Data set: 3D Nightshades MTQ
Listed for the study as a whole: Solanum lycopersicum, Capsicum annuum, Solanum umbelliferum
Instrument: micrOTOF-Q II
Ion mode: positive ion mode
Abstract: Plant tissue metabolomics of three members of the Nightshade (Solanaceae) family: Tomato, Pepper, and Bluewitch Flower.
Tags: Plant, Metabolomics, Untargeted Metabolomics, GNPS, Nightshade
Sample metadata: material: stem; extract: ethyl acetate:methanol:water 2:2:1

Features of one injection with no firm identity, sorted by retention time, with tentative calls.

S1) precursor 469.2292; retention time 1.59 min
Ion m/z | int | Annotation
114.1028 | 125 | C5H12N3+
137.0246 | 83 | C7H5O3+
145.0294 | 126 | C9H5O2+
177.0543 | 768 | C10H9O3+
178.0607 | 106 | C8H8N3O2+
247.1497 | 77 | C19H19+
248.1291 | 160 | C14H18NO3+
265.1524 | 149 | C9H21N4O5+
290.1476 | 286 | 
291.1519 | 73 | 
307.1773 | 854 | C15H23N4O3+
308.1833 | 132 | 
331.1749 | 104 | 
332.1726 | 73 | C15H26NO7+
349.1868 | 121 | 
373.1861 | 79 | 
433.2066 | 106 | C21H29N4O6+
469.2271 | 999 | precursor
Annotation: Likely formula C21H32N4O8 ([M+H]+, ion C21H33N4O8+).

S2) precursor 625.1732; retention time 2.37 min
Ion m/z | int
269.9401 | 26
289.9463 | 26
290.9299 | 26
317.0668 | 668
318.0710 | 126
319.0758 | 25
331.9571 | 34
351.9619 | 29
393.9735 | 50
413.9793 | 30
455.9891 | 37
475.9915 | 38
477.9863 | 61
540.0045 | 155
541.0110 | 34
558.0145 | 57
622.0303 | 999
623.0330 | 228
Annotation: Ion formula C28H33O16+; adduct and structure open. Some main peaks are unassigned, so the spectrum may be mixed.

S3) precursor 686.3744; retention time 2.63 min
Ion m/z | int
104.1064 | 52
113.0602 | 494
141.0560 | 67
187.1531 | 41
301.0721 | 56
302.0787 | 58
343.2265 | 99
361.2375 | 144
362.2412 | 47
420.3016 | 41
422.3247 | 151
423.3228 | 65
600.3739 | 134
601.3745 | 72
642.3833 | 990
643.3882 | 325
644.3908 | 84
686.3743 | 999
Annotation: Precursor loses CO2 to 642.3833, C3H2O3 to 600.3739. Low-mass fragments fit 104.1064 C5H14NO+.

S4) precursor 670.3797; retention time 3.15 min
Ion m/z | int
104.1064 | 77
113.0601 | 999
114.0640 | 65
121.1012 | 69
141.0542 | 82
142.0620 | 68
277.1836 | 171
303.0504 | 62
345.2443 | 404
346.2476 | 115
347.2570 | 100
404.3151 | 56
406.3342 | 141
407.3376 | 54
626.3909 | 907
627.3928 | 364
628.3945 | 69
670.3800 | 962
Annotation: Precursor loses CO2 to 626.3909. Low-mass fragments fit 104.1064 C5H14NO+.

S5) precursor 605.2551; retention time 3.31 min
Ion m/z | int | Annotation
261.0316 | 292 | 
262.0318 | 84 | 
271.2476 | 132 | 
279.0418 | 429 | 
280.0470 | 106 | 
287.0439 | 107 | C11H11O9+
289.0515 | 171 | 
321.0517 | 203 | 
335.0688 | 160 | 
339.1967 | 296 | 
340.2028 | 126 | 
341.2113 | 413 | 
357.2040 | 140 | 
389.0390 | 205 | 
407.0480 | 140 | 
467.0755 | 167 | 
561.2657 | 209 | C28H42NaO10+
605.2551 | 999 | precursor
Annotation: Best ion formula, uncertain: C29H42NaO12+. This scan alone may not settle the call.

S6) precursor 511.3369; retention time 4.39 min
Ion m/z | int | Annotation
187.1473 | 34 | 
189.1609 | 26 | 
211.1371 | 24 | 
215.1856 | 18 | 
349.2888 | 30 | 
407.3357 | 41 | C29H43O+
467.3499 | 108 | C29H48NaO3+
468.3529 | 77 | 
469.3610 | 34 | 
511.3395 | 999 | precursor
Annotation: Best ion formula, uncertain: C30H48NaO5+.
Possible structures for C30H48O5 [M+Na]+ (probability): Asiatic Acid, CC1CCC2(C(=O)O)CCC3(C)C(=CCC4C5(C)CC(O)C(O)C(C)(CO)C5CCC43C)C2C1C, p=0.48 | other, p=0.52

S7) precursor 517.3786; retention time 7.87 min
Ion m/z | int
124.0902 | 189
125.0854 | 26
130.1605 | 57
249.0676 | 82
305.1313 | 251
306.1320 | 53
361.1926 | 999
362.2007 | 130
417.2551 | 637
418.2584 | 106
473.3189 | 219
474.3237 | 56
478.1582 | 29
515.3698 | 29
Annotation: Candidate ion formulas, none certain: C34H49N2O2+ 0.15. Low-mass fragments fit 130.1605 C8H20N+.

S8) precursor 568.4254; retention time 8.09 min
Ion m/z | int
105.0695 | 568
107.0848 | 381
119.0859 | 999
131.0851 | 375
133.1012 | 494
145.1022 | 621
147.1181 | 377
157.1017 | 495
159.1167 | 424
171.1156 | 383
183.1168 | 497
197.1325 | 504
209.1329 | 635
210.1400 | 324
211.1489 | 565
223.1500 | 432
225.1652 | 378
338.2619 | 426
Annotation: Candidate ion formulas, none certain: C32H58NO7+ 0.28.

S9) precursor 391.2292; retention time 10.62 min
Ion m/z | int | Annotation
177.0901 | 999 | 
178.0909 | 180 | 
191.1182 | 70 | C11H15N2O+
207.1009 | 375 | 
209.1070 | 75 | 
253.1445 | 216 | 
283.1537 | 77 | 
284.1466 | 124 | 
329.1827 | 44 | C14H25N4O5+
Annotation: Likely Hexa(methoxymethyl)melamine, COCN(COC)c1nc(N(COC)COC)nc(N(COC)COC)n1 (C15H30N6O6, [M+H]+). Class: Organonitrogen compounds.
Possible structures for C15H30N6O6 [M+H]+ (probability): Hexa(methoxymethyl)melamine, COCN(COC)c1nc(N(COC)COC)nc(N(COC)COC)n1, p=0.90 | other, p=0.10

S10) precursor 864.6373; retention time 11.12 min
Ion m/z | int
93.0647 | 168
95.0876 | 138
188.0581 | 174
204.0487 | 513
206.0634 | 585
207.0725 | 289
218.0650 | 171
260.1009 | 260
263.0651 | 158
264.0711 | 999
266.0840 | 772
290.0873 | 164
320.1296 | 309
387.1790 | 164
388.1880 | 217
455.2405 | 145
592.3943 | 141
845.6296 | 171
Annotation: Low-mass fragments fit 95.0876 C7H11+.
